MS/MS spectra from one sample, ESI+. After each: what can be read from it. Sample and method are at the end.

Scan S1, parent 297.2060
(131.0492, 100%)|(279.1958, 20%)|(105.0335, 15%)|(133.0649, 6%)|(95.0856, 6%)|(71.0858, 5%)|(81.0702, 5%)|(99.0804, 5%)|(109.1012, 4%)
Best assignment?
Main product ions: 279.1958 C17H27O3+, 131.0492 C9H7O+, 105.0335 C7H5O+. Tentative composition C17H29O4+. Retention time: 258 s.

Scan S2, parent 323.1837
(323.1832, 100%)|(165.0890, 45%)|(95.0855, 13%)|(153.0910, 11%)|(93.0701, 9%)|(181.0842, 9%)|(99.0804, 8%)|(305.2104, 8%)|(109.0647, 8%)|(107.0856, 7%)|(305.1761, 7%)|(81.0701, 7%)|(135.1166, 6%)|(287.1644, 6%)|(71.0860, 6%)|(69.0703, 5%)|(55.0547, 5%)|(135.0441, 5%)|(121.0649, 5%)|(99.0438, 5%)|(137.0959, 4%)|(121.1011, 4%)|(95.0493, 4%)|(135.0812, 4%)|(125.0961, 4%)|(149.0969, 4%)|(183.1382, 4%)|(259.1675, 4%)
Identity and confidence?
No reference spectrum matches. No confident formula. Fragments with one fitting formula: 153.0910 C9H13O2+, 109.0647 C7H9O+, 99.0804 C6H11O+, 95.0855 C7H11+, 93.0701 C7H9+. Retention time: 259 s.

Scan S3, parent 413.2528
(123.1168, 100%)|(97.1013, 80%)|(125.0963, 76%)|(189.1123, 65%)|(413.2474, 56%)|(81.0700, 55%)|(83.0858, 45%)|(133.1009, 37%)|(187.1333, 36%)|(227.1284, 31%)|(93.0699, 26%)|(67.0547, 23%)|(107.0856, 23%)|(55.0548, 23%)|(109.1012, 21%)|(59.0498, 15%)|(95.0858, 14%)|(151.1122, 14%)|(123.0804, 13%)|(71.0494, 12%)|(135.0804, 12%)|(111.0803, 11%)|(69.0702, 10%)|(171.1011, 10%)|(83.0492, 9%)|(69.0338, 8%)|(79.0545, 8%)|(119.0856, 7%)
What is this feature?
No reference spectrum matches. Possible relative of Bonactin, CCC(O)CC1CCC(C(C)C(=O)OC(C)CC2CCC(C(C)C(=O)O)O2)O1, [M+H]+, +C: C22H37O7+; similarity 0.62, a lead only. Formula candidates: C22H37O7+ (score 0.80, explains 92%). Under C22H37O7+: peaks explained: 123.1168 C9H15+, 97.1013 C7H13+. Retention time: 260 s.

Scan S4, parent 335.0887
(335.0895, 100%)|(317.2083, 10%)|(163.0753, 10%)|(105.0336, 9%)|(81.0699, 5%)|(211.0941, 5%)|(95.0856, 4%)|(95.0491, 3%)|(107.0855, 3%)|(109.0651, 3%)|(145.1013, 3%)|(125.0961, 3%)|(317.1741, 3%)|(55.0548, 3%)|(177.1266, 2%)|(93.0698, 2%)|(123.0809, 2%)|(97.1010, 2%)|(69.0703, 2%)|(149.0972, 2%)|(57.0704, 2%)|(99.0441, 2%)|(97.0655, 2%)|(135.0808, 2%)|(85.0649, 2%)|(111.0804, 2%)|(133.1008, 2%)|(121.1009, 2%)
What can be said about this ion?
Composition C18H16NaO5+; not identified further. Another ion of the same compound would help confirm this. Retention time: 261 s.

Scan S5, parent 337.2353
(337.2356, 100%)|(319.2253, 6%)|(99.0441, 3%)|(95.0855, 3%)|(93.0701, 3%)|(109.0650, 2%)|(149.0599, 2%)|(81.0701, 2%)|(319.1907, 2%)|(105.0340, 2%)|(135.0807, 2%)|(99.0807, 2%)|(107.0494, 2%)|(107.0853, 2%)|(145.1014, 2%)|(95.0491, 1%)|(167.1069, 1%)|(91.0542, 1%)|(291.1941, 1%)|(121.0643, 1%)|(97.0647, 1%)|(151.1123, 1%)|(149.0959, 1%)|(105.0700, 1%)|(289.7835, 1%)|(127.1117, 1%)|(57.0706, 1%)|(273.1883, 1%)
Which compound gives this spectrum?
C18H34NaO4+; most likely C18H34O4 as [M+Na]+. No structure assigned. This scan alone may not settle the call. Retention time: 262 s.

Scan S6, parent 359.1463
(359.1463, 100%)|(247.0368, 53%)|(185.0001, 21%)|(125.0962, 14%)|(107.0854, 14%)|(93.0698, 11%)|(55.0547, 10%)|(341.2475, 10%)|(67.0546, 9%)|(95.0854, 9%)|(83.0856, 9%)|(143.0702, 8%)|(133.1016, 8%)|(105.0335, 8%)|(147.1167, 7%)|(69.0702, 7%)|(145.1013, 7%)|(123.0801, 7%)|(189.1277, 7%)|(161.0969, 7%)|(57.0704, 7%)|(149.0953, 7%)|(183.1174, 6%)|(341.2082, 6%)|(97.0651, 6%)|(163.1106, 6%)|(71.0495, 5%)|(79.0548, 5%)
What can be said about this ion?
Tentative composition C18H24NaO6+. This scan alone may not settle the call. Retention time: 262 s.

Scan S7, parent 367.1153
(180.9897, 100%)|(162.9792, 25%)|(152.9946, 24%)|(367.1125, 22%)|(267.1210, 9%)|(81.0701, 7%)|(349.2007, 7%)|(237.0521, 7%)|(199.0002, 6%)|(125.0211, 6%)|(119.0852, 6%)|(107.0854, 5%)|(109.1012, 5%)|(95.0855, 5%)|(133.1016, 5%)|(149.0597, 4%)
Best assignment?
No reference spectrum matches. Formula candidates: C14H24O9P+ (score 0.73, explains 83%); C16H24KO7+ (score 0.13, explains 83%); C19H20NaO6+ (score 0.08, explains 79%). Under C14H24O9P+: fragment formulas: 180.9897 C4H6O6P+, 162.9792 C4H4O5P+, 152.9946 C3H6O5P+, 81.0701 C6H9+. Retention time: 262 s.

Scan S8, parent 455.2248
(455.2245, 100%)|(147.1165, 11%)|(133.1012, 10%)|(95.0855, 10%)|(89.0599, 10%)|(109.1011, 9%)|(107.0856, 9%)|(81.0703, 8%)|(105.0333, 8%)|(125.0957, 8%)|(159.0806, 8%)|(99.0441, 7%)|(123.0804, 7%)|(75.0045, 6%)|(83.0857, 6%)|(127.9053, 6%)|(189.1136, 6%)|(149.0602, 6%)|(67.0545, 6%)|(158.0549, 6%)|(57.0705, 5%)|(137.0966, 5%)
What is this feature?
Tentative composition C21H36NaO9+. Another ion of the same compound would help confirm this. Retention time: 263 s.

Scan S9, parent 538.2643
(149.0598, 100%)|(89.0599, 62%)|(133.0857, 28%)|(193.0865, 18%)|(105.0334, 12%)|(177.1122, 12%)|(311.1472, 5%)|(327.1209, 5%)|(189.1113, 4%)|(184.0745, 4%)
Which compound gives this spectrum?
Main product ions: 193.0865 C11H13O3+, 177.1122 C8H17O4+, 149.0598 C9H9O2+, 133.0857 C6H13O3+, 105.0334 C7H5O+, 89.0599 C4H9O2+. C27H40NO10+; most likely C27H36O10 as [M+NH4]+. No structure assigned. Retention time: 263 s.

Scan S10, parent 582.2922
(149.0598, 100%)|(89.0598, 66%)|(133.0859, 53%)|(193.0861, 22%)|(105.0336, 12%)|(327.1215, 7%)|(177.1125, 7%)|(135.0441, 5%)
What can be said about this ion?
Fragments: 149.0598 C9H9O2+, 133.0859 C6H13O3+, 89.0598 C4H9O2+. Tentative composition C29H44NO11+. Retention time: 264 s.

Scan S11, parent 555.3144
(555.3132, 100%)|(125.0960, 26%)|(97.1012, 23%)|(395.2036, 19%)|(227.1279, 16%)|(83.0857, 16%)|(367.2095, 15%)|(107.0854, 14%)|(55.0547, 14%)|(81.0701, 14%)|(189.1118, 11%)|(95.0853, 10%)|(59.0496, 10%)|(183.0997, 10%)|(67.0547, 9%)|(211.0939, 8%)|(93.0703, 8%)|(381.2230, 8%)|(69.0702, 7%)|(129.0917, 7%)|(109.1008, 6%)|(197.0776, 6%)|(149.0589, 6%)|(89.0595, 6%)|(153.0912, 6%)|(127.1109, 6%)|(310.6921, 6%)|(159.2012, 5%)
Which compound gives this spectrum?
Tentative composition C27H48NaO10+. Retention time: 264 s.

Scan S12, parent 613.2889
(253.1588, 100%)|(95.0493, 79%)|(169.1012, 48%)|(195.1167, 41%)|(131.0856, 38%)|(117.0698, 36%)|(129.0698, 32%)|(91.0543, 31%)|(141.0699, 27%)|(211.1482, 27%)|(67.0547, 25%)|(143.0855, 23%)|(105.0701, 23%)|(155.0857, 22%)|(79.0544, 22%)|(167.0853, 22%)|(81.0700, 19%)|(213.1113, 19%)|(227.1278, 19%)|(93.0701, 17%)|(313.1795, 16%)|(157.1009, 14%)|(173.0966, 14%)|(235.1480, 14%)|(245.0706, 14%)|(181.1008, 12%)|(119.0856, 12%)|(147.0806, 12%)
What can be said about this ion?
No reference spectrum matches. No confident formula. Fragments with one fitting formula: 169.1012 C13H13+, 131.0856 C10H11+, 129.0698 C10H9+, 117.0698 C9H9+, 95.0493 C6H7O+. Retention time: 265 s.

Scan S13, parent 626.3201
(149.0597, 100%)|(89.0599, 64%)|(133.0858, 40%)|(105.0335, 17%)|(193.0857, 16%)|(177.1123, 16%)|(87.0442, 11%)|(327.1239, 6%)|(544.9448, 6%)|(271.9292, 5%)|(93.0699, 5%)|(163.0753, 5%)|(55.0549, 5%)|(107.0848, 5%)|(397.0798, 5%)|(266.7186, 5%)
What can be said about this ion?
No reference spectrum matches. No confident formula. Fragments with one fitting formula: 133.0858 C6H13O3+, 93.0699 C7H9+, 89.0599 C4H9O2+, 87.0442 C4H7O2+. Retention time: 266 s.

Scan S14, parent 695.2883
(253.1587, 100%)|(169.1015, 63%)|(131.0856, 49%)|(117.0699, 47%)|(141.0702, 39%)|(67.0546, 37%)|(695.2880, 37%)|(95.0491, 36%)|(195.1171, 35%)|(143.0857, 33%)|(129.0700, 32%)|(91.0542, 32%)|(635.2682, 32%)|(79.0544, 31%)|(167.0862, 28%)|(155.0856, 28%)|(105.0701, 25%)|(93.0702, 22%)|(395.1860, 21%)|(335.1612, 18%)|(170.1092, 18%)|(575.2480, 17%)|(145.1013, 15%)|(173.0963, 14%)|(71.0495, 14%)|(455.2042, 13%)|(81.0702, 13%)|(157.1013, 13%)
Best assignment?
C32H48NaO15+; most likely C32H48O15 as [M+Na]+. No structure assigned. Another ion of the same compound would help confirm this. Retention time: 266 s.

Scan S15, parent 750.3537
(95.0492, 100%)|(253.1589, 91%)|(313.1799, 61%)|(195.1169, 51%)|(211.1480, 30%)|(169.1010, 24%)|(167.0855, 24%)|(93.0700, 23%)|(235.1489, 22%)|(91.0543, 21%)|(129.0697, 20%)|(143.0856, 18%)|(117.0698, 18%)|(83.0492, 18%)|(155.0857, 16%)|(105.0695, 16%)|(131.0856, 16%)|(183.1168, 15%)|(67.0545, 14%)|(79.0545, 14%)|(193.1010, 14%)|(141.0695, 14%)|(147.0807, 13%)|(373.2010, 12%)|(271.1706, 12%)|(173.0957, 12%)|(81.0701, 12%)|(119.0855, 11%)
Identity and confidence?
Fragments: 313.1799 C20H25O3+, 253.1589 C18H21O+, 211.1480 C16H19+, 195.1169 C15H15+, 169.1010 C13H13+, 95.0492 C6H7O+. C34H56NO17+; most likely C34H52O17 as [M+NH4]+. No structure assigned. Retention time: 267 s.

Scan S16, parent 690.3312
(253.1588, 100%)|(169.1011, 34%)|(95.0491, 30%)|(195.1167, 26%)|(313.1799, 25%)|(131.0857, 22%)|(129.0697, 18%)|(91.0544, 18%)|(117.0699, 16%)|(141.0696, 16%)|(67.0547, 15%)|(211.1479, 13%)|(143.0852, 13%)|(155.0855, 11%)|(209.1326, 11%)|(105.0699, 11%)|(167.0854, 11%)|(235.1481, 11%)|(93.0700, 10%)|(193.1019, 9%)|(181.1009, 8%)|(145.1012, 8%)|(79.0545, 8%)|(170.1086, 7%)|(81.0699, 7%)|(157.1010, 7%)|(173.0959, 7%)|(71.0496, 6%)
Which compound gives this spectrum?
Main product ions: 253.1588 C18H21O+, 195.1167 C15H15+, 169.1011 C13H13+, 95.0491 C6H7O+. C32H52NO15+; most likely C32H48O15 as [M+NH4]+. No structure assigned. Retention time: 267 s.

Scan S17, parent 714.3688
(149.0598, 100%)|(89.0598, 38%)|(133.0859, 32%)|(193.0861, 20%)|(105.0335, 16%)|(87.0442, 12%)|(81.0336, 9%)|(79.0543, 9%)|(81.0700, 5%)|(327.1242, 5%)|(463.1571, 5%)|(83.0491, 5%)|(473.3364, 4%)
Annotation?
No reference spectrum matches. No confident formula. Fragments with one fitting formula: 133.0859 C6H13O3+, 89.0598 C4H9O2+, 87.0442 C4H7O2+, 81.0336 C5H5O+, 79.0543 C6H7+. Retention time: 267 s.

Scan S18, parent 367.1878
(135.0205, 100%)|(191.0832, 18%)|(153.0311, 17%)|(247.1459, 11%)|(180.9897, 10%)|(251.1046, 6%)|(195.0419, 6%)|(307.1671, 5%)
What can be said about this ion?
C16H32O7P+; most likely C16H31O7P as [M+H]+. No structure assigned. Likely class: Organic phosphonic acids and derivatives. This scan alone may not settle the call. Retention time: 268 s.

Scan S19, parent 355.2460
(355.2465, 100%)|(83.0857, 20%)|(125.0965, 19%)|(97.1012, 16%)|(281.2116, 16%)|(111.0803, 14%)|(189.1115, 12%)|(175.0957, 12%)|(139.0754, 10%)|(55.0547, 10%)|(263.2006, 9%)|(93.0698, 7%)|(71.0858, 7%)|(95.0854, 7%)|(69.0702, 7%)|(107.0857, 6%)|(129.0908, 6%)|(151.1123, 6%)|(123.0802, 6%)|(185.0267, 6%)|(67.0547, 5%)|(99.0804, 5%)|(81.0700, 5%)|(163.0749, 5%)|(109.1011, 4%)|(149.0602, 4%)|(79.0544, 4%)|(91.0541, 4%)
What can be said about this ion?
Tentative composition C18H36NaO5+. Another ion of the same compound would help confirm this. Retention time: 268 s.

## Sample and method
Organism or sample type: Homo sapiens
Acquired on: Q Exactive
This injection: extract: ethanol-water (1:1); time: day 17; material: skin swab; clinical group: Staphylococcus aureus device infection; treatment: bacteriophage therapy with antibiotics; method: C18 reverse phase, positive ESI, Q Exactive
Title: Bacteriophage
Keywords: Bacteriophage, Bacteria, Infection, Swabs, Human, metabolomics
